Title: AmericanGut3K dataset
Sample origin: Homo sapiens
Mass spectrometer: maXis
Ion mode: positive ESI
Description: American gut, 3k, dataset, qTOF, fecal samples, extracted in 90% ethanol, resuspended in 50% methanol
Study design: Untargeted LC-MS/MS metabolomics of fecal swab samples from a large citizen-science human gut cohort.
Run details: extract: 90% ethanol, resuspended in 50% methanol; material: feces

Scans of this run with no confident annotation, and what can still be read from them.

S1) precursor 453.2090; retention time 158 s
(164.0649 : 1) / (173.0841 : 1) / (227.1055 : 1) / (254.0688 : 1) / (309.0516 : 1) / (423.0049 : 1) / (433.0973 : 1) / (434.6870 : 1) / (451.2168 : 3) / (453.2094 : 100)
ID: Tentative composition C24H31F2O6+. This scan alone may not settle the call.

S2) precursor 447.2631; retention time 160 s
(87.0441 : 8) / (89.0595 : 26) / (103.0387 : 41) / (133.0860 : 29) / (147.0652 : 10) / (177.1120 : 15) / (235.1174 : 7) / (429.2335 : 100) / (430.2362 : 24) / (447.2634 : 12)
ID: Fragments with one fitting formula: 133.0860 C6H13O3+, 103.0387 C4H7O3+, 89.0595 C4H9O2+, 87.0441 C4H7O2+.

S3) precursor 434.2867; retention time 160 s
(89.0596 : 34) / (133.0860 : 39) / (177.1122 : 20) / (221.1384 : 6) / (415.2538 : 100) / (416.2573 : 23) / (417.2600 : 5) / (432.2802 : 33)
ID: Tentatively Nonaethylene glycol, OCCOCCOCCOCCOCCOCCOCCOCCOCCO (C18H38O10, [M+NH4]+). What was isolated is the M+2 isotope of that ion. Estimated probability 0.61.

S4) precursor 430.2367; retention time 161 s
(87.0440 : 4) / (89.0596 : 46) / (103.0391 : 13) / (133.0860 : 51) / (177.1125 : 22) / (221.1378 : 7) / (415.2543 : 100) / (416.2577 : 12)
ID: Fragments with one fitting formula: 133.0860 C6H13O3+, 103.0391 C4H7O3+, 89.0596 C4H9O2+.

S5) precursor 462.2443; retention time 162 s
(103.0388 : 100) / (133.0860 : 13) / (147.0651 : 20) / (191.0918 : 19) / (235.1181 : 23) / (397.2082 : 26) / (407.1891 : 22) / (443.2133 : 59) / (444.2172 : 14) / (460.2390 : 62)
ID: Fragments with one fitting formula: 133.0860 C6H13O3+, 103.0388 C4H7O3+.

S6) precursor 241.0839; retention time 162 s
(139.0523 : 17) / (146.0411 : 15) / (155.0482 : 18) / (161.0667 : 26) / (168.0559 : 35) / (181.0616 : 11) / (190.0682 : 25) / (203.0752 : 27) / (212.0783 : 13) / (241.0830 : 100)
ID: Precursor loses C2H4O2 to 181.0616.

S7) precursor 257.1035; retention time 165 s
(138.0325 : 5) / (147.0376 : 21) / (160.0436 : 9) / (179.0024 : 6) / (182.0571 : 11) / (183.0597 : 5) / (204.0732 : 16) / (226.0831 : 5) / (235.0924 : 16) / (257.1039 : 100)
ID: Not annotated.

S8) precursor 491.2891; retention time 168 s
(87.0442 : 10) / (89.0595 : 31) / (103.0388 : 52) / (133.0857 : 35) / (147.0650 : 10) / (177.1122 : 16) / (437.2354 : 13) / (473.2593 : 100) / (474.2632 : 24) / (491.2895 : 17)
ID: Tentative composition C28H44O5P+. The call may need more than this one scan.
